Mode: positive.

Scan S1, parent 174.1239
57.045 16 C2H5N2+
71.061 19 C3H7N2+
72.081 10 C4H10N+
86.060 17 C4H8NO+ loss of C3H8N2O
86.097 9 C5H12N+ loss of C2H4N2O2
87.044 27 C4H7O2+ loss of C3H9N3
104.071 16 C4H10NO2+ loss of C3H6N2
114.055 13 C5H8NO2+ loss of C2H8N2
116.071 12 C5H10NO2+ loss of C2H6N2
128.071 19 C6H10NO2+ loss of CH6N2
130.123 28
156.066 15
158.081 11
174.124 100 C7H16N3O2+ precursor
Interpretation: C7H16N3O2+; most likely C7H15N3O2 as [M+H]+. No structure assigned. Likely class: Carboxylic acids and derivatives. Confidence 0.88. Elutes at 0.4 min.
Possible structures for C7H15N3O2 [M+H]+ (probability): CN=C(NC)NCCCC(=O)O (in silico): 0.22; other: 0.78

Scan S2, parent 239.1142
59.050 13 C3H7O+
105.034 32 C7H5O+
111.044 12 C6H7O2+
121.065 16 C8H9O+
126.092 17 C7H12NO+
136.076 10 C8H10NO+
149.060 20
163.076 23
167.070 13
179.057 11 C7H7N4O2+ loss of C3H8O
194.118 20
222.113 9
224.091 36 C9H12N4O3+•
239.114 100 C10H15N4O3+ precursor
Interpretation: Tentative composition C10H15N4O3+. The call may need more than this one scan. Confidence 0.71. Elutes at 0.4 min.

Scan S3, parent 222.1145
58.066 35 C3H8N+
71.049 35 C4H7O+
101.060 35 C5H9O2+
108.045 29 C6H6NO+
119.049 41 C8H7O+
133.032 28
138.092 19 C8H12NO+ loss of C4H4O2
160.040 24 C9H6NO2+ loss of C3H10O
176.071 40 C10H10NO2+ loss of C2H6O
176.111 24
178.123 37 C11H16NO+ loss of CO2
205.097 64
206.045 30
222.113 100 C12H16NO3+ precursor
Interpretation: Tentative composition C12H16NO3+. Confidence 0.70. Elutes at 0.4 min.

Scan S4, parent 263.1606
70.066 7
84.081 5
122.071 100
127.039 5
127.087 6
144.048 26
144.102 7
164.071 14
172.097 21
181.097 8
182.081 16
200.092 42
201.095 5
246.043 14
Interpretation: Tentative composition C11H23N2O5+. Another ion of the same compound would help confirm this. Elutes at 0.5 min.

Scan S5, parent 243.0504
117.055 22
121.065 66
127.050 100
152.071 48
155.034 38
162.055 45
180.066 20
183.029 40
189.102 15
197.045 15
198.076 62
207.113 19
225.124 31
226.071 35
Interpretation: Mass differences fit CH2O2 to 197.045, C2H4O2 to 183.029. Low-mass fragments fit 155.034 C7H7O4+, 127.050 C5H7N2O2+, 117.055 C5H9O3+. Elutes at 0.5 min.

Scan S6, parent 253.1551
60.081 12 C3H10N+
72.081 32 C4H10N+ (piece *CCCCN)
84.081 7 C5H10N+
112.087 6
121.065 8 C8H9O+
123.044 12 C7H7O2+ (piece *Cc1ccc(O)c(O)c1)
149.060 15 C9H9O2+
153.055 12 C8H9O3+
165.055 20 C9H9O3+ (piece *C(=O)CCc1ccc(O)c(O)c1)
176.071 8 C10H10NO2+ loss of C3H11NO
195.065 12
236.128 55 C13H18NO3+ loss of NH3
237.133 7
253.155 100 C13H21N2O3+ precursor
Interpretation: [M+H]+ of C13H20N2O3, probably N-(4-aminobutyl)-3-(3,4-dihydroxyphenyl)propanimidic acid, NCCCCNC(=O)CCc1ccc(O)c(O)c1. Likely class: Phenols. Confidence 0.70. Elutes at 0.5 min.
Possible structures for C13H20N2O3 [M+H]+ (probability): N-(4-aminobutyl)-3-(3,4-dihydroxyphenyl)propanimidic acid, NCCCCNC(=O)CCc1ccc(O)c(O)c1: 0.70; other: 0.30

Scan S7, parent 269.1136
69.045 11 C3H5N2+
70.065 15 C4H8N+
84.081 13 C5H10N+
126.022 59
134.060 13 C8H8NO+
152.071 100 C8H10NO2+
162.055 39 C9H8NO2+
169.097 28 C8H13N2O2+
211.108 14 C10H15N2O3+ loss of C2H2O2
224.128 33
234.079 13
251.103 13 C12H15N2O4+ loss of H2O
252.089 11
269.113 62 C12H17N2O5+ precursor
Interpretation: C12H17N2O5+; most likely C12H16N2O5 as [M+H]+. No structure assigned. Confidence 0.74. Elutes at 0.5 min.

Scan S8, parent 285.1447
70.066 14 C4H8N+
98.060 100 C5H8NO+
99.044 6 C5H7O2+
116.071 14 C5H10NO2+
138.055 8 C7H8NO2+
141.102 8 C7H13N2O+
154.061 6
169.097 13 C8H13N2O2+
176.071 15 C10H10NO2+
218.082 10 C12H12NO3+ loss of CH9NO2
222.113 7 C12H16NO3+ loss of CH5NO2
235.108 27 C12H15N2O3+ loss of CH6O2
250.108 6 C13H16NO4+ loss of H2O + NH3
285.145 6 C13H21N2O5+ precursor
Interpretation: Tentative composition C13H21N2O5+. Confidence 0.59. Elutes at 0.5 min.

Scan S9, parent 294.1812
70.066 6 C4H8N+
84.081 34 C5H10N+
86.097 5 C5H12N+
102.092 7 C5H12NO+
122.071 5 C6H8N3+
123.079 13 C6H9N3+•
123.092 14 C7H11N2+
130.087 10 C6H12NO2+
137.095 8 C7H11N3+•
250.192 9 C14H24N3O+ loss of CO2
252.008 12
252.171 8 C13H22N3O2+ loss of C2H2O
276.135 5
294.182 100 C15H24N3O3+ precursor
Interpretation: Tentative composition C15H24N3O3+. This scan alone may not settle the call. Confidence 0.73. Elutes at 0.5 min.
Possible structures for C15H23N3O3 [M+H]+ (probability): Lysylphenylalanine, NCCCCC(N)C(=O)NC(Cc1ccccc1)C(=O)O: 0.08; phenylalanyllysine, NCCCCC(NC(=O)C(N)Cc1ccccc1)C(=O)O: 0.08; other: 0.84

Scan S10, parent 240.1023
59.050 3 C3H7O+
82.065 4 C5H8N+
84.081 2
101.060 4 C5H9O2+
105.034 9 C7H5O+
110.060 6 C6H8NO+
137.071 2
149.060 5 C9H9O2+ loss of C6H5N
150.055 8 C8H8NO2+ loss of C7H6
155.082 6
162.055 11 C9H8NO2+ loss of C6H6
163.076 6 C10H11O2+ loss of C5H3N
163.087 2
240.102 100 C15H14NO2+ precursor
Interpretation: Tentative composition C15H14NO2+. Confidence 0.70. Elutes at 0.5 min.

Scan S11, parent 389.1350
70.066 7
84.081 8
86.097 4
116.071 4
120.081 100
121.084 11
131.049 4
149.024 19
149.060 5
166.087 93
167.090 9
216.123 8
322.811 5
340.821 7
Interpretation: Tentative formulas, best first: C19H21N2O7+, score 0.60. Top candidate: [M+H]+ of C19H20N2O7. If C19H21N2O7+: fragments: 166.087 C9H12NO2+, 149.060 C9H9O2+, 149.024 C8H5O3+, 131.049 C9H7O+, 120.081 C8H10N+, 116.071 C5H10NO2+, 86.097 C5H12N+, 84.081 C5H10N+, 70.066 C4H8N+. Elutes at 0.5 min.

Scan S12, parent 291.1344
60.081 16 C3H10N+
70.066 4 C4H8N+
84.081 38 C5H10N+
85.029 12 C4H5O2+
86.097 4 C5H12N+
101.060 3 C5H9O2+
111.044 7 C6H7O2+
123.044 5 C7H7O2+
126.022 7
144.102 4 C7H14NO2+
165.055 4 C9H9O3+
204.066 26 C11H10NO3+ loss of C4H9NO
232.061 28 C12H10NO4+ loss of C3H9N
291.134 100 C15H19N2O4+ precursor
Interpretation: Tentative composition C15H19N2O4+. Confidence 0.57. Elutes at 0.5 min.

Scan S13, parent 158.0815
55.935 8
72.937 9
84.045 18 C4H6NO+ loss of C3H6O2
98.060 32 C5H8NO+ loss of C2H4O2
100.076 31 C5H10NO+ loss of C2H2O2
106.992 9
112.076 72 C6H10NO+ loss of CH2O2
113.964 65
128.951 15
131.974 16
135.946 7
140.071 22 C7H10NO2+ loss of H2O
142.123 41
158.081 100 C7H12NO3+ precursor
Interpretation: C7H12NO3+; most likely C7H11NO3 as [M+H]+. No structure assigned. Confidence 0.79. Elutes at 0.5 min.

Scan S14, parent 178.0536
60.045 100 C2H6NO+
72.045 75 C3H6NO+
73.029 11 C3H5O2+
89.006 39 C3H5OS+ loss of C3H7NO2
105.034 39
114.092 10 C6H12NO+ loss of O2S
118.032 40 C4H8NOS+ loss of C2H4O2
119.016 24 C4H7O2S+ loss of C2H5NO
119.049 19
131.975 26
134.097 16
136.076 19
137.060 39
160.076 15
Interpretation: C6H12NO3S+; most likely C6H11NO3S as [M+H]+. No structure assigned. Confidence 0.76. Elutes at 0.5 min.
Possible structures for C6H11NO3S [M+H]+ (probability): 3-(acetamidomethylsulfanyl)propanoic acid, CC(=O)NCSCCC(=O)O: 0.31; other: 0.69

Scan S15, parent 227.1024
70.065 68 C4H8N+
84.045 30 C4H6NO+
84.081 11 C5H10N+
116.071 28 C5H10NO2+
126.055 12 C6H8NO2+
130.087 14 C6H12NO2+ loss of C4H3NO2
149.060 20 C9H9O2+ loss of CH6N2O2
164.071 16 C9H10NO2+ loss of CH5NO2
166.087 15 C9H12NO2+ loss of CH3NO2
170.081 43 C8H12NO3+ loss of C2H3NO
181.097 26 C9H13N2O2+ loss of CH2O2
192.066 32 C10H10NO3+ loss of H2O + NH3
209.092 100 C10H13N2O3+ loss of H2O
227.103 18 C10H15N2O4+ precursor
Interpretation: [M+H]+ of C10H14N2O4; a weak lead is PyroGlu-Pro, O=C1CCC(C(=O)N2CCCC2C(=O)O)N1 or something close to it. Likely class: Carboxylic acids and derivatives. Confidence 0.65. Elutes at 0.6 min.

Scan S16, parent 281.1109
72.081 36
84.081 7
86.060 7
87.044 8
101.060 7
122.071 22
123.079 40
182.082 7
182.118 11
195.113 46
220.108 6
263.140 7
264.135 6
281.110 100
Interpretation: Low-mass fragments fit 122.071 C6H8N3+, 101.060 C5H9O2+, 87.044 C4H7O2+, 86.060 C4H8NO+, 84.081 C5H10N+, 72.081 C4H10N+. Often a marker: 84.081 (lysine or pipecolate immonium); isomers are possible. Elutes at 0.6 min.

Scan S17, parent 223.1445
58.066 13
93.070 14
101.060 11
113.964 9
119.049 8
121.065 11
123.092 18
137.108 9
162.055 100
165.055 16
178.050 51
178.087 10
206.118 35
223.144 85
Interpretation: C12H19N2O2+; most likely C12H15NO2 as [M+NH4]+. No structure assigned. Elutes at 0.6 min.

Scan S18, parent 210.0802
57.070 20 C4H9+
59.050 4 C3H7O+
85.065 6 C5H9O+
87.044 6 C4H7O2+
89.060 3
103.039 3
105.034 52 C7H5O+
121.065 2
126.022 50 C2H8NO3S+ loss of C5H8O
149.060 100
150.063 3
164.107 2
193.109 7
193.134 2
Interpretation: C7H16NO4S+; most likely C7H15NO4S as [M+H]+. No structure assigned. Likely class: Fatty Acyls. Confidence 0.94. Elutes at 0.6 min.
Possible structures for C7H15NO4S [M+H]+ (probability): Tau-C5:0, CCCCC(=O)NCCS(=O)(=O)O (in silico): 0.06; CC(C)CC(=O)NCCS(=O)(=O)O (in silico): 0.05; other: 0.89

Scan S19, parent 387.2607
70.065 20 C4H8N+
72.081 22 C4H10N+
74.097 8 C4H12N+
84.081 10 C5H10N+
100.076 72 C5H10NO+
141.102 8 C7H13N2O+
162.055 14 C9H8NO2+
163.076 9 C10H11O2+
171.149 15 C9H19N2O+
180.065 16 C9H10NO3+
187.108 15 C8H15N2O3+
188.176 15 C9H22N3O+
257.150 15 C12H21N2O4+
387.261 100 C18H35N4O5+ precursor
Interpretation: Tentative composition C18H35N4O5+. Confidence 0.83. Elutes at 0.6 min.

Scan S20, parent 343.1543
70.066 4
72.081 1
84.081 2
86.097 2
105.034 61 C7H5O+
106.037 4
110.071 1
116.071 3
156.077 3
163.042 1
163.076 100 C10H11O2+
164.079 12
Interpretation: [M+H]+ of C20H22O5; best candidate, uncertain: Di(propylene glycol) dibenzoate, CC(COCC(C)OC(=O)c1ccccc1)OC(=O)c1ccccc1. Likely class: Benzene and substituted derivatives. Confidence 0.61. Elutes at 0.6 min.
Possible structures for C20H22O5 [M+H]+ (probability): Di(propylene glycol) dibenzoate, CC(COCC(C)OC(=O)c1ccccc1)OC(=O)c1ccccc1: 0.61; 2-(2-benzoyloxypropoxy)propyl benzoate, CC(COC(=O)c1ccccc1)OCC(C)OC(=O)c1ccccc1: 0.11; 3-(3-benzoyloxypropoxy)propyl benzoate, O=C(OCCCOCCCOC(=O)c1ccccc1)c1ccccc1: 0.10; 2-(1-benzoyloxypropan-2-yloxy)propyl benzoate, CC(COC(=O)c1ccccc1)OC(C)COC(=O)c1ccccc1: 0.09; other: 0.09

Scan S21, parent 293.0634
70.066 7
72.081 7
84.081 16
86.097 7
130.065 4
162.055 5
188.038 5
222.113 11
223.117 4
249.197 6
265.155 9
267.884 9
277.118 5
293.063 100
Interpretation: Low-mass fragments fit 130.065 C9H8N+, 86.097 C5H12N+, 84.081 C5H10N+, 72.081 C4H10N+, 70.066 C4H8N+. Often a marker: 130.065 (indole methylene), 86.097 (leucine or isoleucine immonium), 84.081 (lysine or pipecolate immonium); isomers are possible. Elutes at 0.6 min.

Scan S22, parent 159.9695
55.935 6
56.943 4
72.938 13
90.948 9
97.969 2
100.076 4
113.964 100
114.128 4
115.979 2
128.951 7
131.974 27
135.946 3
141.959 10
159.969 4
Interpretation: Likely inorganic or metal-containing ion. Confidence 0.80. Elutes at 0.6 min.

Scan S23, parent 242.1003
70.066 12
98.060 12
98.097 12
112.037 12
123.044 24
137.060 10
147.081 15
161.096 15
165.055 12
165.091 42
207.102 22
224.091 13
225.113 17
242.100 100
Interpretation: Composition C9H17NNaO5+; not identified further. This scan alone may not settle the call. Elutes at 0.6 min.

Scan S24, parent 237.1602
59.050 10 C3H7O+
72.081 58 C4H10N+
90.977 12
105.034 32 C7H5O+
107.049 39 C7H7O+
120.081 33 C8H10N+
149.060 33 C9H9O2+ loss of C4H12N2
163.076 25 C10H11O2+ loss of C3H10N2
174.055 11
178.087 6 C10H12NO2+ loss of C3H9N
202.050 7
220.134 100 C13H18NO2+ loss of NH3
221.137 13
237.160 59 C13H21N2O2+ precursor
Interpretation: [M+H]+ of C13H20N2O2; best candidate, uncertain: N-(4-aminobutyl)-3-(4-hydroxyphenyl)propanimidic acid, NCCCCNC(=O)CCc1ccc(O)cc1. Confidence 0.52. Elutes at 0.6 min.
Possible structures for C13H20N2O2 [M+H]+ (probability): N-(4-aminobutyl)-3-(4-hydroxyphenyl)propanimidic acid, NCCCCNC(=O)CCc1ccc(O)cc1: 0.52; N-(4-aminobutyl)-3-(2-hydroxyphenyl)propanamide, NCCCCNC(=O)CCc1ccccc1O: 0.09; other: 0.39

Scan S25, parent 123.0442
67.055 6 C5H7+ loss of C2O2
79.054 23 C6H7+ loss of CO2
80.050 12
89.060 16
95.049 100 C6H7O+ loss of CO
95.086 6
96.044 16
96.053 8
105.034 11 C7H5O+ loss of H2O
105.070 55
106.008 6
106.073 10
107.070 6
123.044 59 C7H7O2+ precursor
Interpretation: Tentative composition C7H7O2+. Confidence 0.77. Elutes at 0.7 min.

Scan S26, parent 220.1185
58.066 17 C3H8N+
60.045 15 C2H6NO+
91.054 5 C7H7+
113.964 5
119.049 17 C8H7O+
120.081 16 C8H10N+
121.065 9 C8H9O+ loss of CH9NO4
123.044 100 C7H7O2+ loss of C2H11NO3
147.044 7
158.097 8
165.055 55
176.107 34
178.123 14
206.118 14
Interpretation: Tentative composition C9H18NO5+. Confidence 0.51. Elutes at 0.7 min.

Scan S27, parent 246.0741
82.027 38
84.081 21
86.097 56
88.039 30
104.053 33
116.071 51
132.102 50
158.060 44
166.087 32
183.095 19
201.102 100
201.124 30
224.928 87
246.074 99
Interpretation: Composition C11H13NNaO4+; not identified further. Another ion of the same compound would help confirm this. Elutes at 0.7 min.

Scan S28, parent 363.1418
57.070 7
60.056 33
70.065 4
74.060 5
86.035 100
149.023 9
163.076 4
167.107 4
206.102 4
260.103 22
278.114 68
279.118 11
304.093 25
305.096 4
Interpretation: Low-mass fragments fit 74.060 C3H8NO+, 57.070 C4H9+. Elutes at 0.7 min.

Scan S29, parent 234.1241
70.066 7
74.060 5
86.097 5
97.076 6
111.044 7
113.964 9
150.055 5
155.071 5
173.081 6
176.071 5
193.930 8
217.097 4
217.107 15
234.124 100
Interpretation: Tentative composition C12H16N3O2+. This scan alone may not settle the call. Elutes at 0.7 min.

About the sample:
Organism or sample type: Mus musculus
Instrument: Q Exactive
Method: C18 positive mode DDA Q Exactive
Material: feces
Title: Maternal Infant Mouse Antibiotics
MassIVE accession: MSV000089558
